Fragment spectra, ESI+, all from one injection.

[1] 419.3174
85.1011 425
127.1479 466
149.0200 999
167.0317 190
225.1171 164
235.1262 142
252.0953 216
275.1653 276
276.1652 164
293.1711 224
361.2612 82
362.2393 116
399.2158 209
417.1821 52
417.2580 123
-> Composition C26H43O4+; not identified further. This scan alone may not settle the call. Much of the strong signal is not assigned to this ion. tR 527 s.

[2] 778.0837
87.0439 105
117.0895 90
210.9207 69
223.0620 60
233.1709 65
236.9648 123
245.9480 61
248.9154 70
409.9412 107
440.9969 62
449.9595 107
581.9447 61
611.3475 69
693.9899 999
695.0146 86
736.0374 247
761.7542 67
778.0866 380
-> Neutral losses: C3H6 to 736.0374. Fragments with one fitting formula: 87.0439 C4H7O2+. tR 532 s.

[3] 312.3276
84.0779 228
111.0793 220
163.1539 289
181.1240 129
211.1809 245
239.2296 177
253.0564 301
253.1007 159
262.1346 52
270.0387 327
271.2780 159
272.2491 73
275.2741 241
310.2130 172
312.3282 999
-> Ion formula probably C20H42NO+. This scan alone may not settle the call. Much of the strong signal is not assigned to this ion. tR 532 s.

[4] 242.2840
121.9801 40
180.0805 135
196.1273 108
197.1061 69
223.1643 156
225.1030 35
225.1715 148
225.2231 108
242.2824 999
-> Ion formula probably C16H36N+. tR 537 s.

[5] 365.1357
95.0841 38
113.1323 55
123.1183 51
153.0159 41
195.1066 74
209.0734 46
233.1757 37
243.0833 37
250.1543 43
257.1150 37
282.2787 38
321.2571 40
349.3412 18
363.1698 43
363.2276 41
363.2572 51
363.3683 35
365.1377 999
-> Ion formula probably C20H22NaO5+. This scan alone may not settle the call. tR 538 s.

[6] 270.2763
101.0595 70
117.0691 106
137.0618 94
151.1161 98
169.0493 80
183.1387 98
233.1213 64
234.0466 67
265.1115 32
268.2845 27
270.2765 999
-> Ion formula probably C17H36NO+. This scan alone may not settle the call. tR 539 s.

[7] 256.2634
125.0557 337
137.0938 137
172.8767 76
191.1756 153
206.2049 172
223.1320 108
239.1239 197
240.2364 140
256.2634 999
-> Ion formula probably C16H34NO+. tR 539 s.

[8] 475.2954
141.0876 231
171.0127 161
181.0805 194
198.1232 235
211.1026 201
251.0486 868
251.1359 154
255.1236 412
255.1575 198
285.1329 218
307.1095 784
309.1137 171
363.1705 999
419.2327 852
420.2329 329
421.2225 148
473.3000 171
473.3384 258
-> Composition C28H44O4P+; not identified further. This scan alone may not settle the call. tR 546 s.

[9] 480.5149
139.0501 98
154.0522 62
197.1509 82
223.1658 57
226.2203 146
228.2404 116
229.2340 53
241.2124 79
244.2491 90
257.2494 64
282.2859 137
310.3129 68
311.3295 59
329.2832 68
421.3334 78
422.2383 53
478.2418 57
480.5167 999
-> Ion formula probably C32H66NO+. This scan alone may not settle the call. tR 549 s.

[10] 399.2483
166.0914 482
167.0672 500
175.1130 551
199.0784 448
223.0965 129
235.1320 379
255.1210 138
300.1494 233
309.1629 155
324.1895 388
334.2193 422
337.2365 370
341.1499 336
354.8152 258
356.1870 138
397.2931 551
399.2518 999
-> Ion formula probably C18H40O7P+. This scan alone may not settle the call. tR 555 s.

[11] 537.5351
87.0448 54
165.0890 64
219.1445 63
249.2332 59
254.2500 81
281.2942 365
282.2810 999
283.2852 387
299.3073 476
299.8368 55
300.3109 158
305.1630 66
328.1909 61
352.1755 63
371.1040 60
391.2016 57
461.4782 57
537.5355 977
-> Main product ions: 299.3073 C18H39N2O+, 282.2810 C18H36NO+, 281.2942 C18H37N2+. [M+H]+ of C34H68N2O2; a weak lead is N-[2-(hexadecanoylamino)ethyl]hexadecanamide, CCCCCCCCCCCCCCCC(=O)NCCNC(=O)CCCCCCCCCCCCCCC or something close to it. Likely class: Fatty Acyls. tR 562 s.
Ranked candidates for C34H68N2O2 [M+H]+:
  N-[2-(hexadecanoylamino)ethyl]hexadecanamide, CCCCCCCCCCCCCCCC(=O)NCCNC(=O)CCCCCCCCCCCCCCC, p=0.63
  other, p=0.37

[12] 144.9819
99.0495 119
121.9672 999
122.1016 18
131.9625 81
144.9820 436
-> Ion formula probably C5H2N2NaS+. This scan alone may not settle the call. Much of the strong signal is not assigned to this ion. tR 562 s.

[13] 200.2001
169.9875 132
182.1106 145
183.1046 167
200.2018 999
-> Ion formula probably C12H26NO+. tR 563 s.

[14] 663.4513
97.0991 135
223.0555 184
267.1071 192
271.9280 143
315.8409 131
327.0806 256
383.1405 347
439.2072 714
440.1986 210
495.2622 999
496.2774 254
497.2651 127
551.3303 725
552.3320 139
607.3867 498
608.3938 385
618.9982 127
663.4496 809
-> Tentatively Tris(2,4-di-tert-butylphenyl)phosphate, CC(C)(C)c1ccc(OP(=O)(Oc2ccc(C(C)(C)C)cc2C(C)(C)C)Oc2ccc(C(C)(C)C)cc2C(C)(C)C)c(C(C)(C)C)c1 (C42H63O4P, [M+H]+). tR 565 s.
Ranked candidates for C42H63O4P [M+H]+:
  Tris(2,4-di-tert-butylphenyl)phosphate, CC(C)(C)c1ccc(OP(=O)(Oc2ccc(C(C)(C)C)cc2C(C)(C)C)Oc2ccc(C(C)(C)C)cc2C(C)(C)C)c(C(C)(C)C)c1, p=0.54
  tris(2,6-ditert-butylphenyl) phosphate, CC(C)(C)c1cccc(C(C)(C)C)c1OP(=O)(Oc1c(C(C)(C)C)cccc1C(C)(C)C)Oc1c(C(C)(C)C)cccc1C(C)(C)C, p=0.05
  tris(2,5-ditert-butylphenyl) phosphate, CC(C)(C)c1ccc(C(C)(C)C)c(OP(=O)(Oc2cc(C(C)(C)C)ccc2C(C)(C)C)Oc2cc(C(C)(C)C)ccc2C(C)(C)C)c1, p=0.03
  other, p=0.38

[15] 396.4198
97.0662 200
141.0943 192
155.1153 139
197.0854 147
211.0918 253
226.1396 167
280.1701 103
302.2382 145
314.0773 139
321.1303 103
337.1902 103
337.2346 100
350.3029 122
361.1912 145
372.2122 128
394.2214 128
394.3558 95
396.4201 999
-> Ion formula probably C26H54NO+. This scan alone may not settle the call. tR 570 s.

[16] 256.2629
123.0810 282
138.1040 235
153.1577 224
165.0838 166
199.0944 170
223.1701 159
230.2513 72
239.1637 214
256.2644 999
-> Ion formula probably C16H34NO+. tR 573 s.

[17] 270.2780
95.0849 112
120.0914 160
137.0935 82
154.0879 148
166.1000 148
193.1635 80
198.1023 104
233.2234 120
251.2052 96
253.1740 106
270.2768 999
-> Composition C17H36NO+; not identified further. This scan alone may not settle the call. tR 574 s.

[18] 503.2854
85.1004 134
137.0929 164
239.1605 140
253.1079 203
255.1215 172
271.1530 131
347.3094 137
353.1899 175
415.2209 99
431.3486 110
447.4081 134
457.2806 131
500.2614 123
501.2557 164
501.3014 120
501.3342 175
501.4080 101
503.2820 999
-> Neutral losses: CH2O2 to 457.2806. Fragments with one fitting formula: 85.1004 C6H13+. tR 577 s.

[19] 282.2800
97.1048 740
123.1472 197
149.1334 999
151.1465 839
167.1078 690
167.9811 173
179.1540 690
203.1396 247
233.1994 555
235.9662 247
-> No annotation. tR 580 s.

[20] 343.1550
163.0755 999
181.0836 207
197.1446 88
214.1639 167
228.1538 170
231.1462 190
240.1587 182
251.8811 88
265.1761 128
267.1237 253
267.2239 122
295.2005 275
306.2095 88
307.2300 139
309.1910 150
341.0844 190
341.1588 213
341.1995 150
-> Ion formula probably C20H23O5+. This scan alone may not settle the call. Much of the strong signal is not assigned to this ion. tR 581 s.

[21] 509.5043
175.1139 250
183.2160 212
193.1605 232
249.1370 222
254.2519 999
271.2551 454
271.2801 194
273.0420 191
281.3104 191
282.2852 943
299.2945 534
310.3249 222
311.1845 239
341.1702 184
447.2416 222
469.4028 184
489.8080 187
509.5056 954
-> Ion formula probably C32H65N2O2+. This scan alone may not settle the call. Much of the strong signal is not assigned to this ion. tR 584 s.

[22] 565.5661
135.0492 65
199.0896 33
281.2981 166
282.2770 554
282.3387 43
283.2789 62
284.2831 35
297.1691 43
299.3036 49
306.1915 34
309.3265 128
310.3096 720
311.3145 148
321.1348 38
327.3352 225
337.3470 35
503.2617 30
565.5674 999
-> Main product ions: 327.3352 C20H43N2O+, 310.3096 C20H40NO+, 309.3265 C20H41N2+, 282.2770 C18H36NO+. Likely N-[2-(hexadecanoylamino)ethyl]octadecanamide, CCCCCCCCCCCCCCCCCC(=O)NCCNC(=O)CCCCCCCCCCCCCCC or a close isomer (C36H72N2O2, [M+H]+). tR 585 s.
Ranked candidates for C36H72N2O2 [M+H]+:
  N-[2-(hexadecanoylamino)ethyl]octadecanamide, CCCCCCCCCCCCCCCCCC(=O)NCCNC(=O)CCCCCCCCCCCCCCC, p=0.71
  other, p=0.29

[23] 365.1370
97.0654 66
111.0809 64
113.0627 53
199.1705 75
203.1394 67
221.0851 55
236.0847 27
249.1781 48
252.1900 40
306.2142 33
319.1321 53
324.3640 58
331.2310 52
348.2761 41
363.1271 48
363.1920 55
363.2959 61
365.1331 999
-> Ion formula probably C20H22NaO5+. Another ion of the same compound would help confirm this. tR 589 s.

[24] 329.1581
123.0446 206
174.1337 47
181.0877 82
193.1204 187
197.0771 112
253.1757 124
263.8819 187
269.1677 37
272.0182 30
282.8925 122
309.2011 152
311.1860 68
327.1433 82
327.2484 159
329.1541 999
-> Fragments with one fitting formula: 174.1337 C6H16N5O+, 123.0446 C7H7O2+. tR 589 s.

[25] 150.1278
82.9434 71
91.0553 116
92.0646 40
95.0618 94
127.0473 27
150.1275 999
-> Ion formula probably C10H16N+. tR 595 s.

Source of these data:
Mass spectrometer: maXis
Study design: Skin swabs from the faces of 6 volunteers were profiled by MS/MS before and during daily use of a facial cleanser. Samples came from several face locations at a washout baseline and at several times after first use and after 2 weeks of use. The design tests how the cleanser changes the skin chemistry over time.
Run type: blank
Study: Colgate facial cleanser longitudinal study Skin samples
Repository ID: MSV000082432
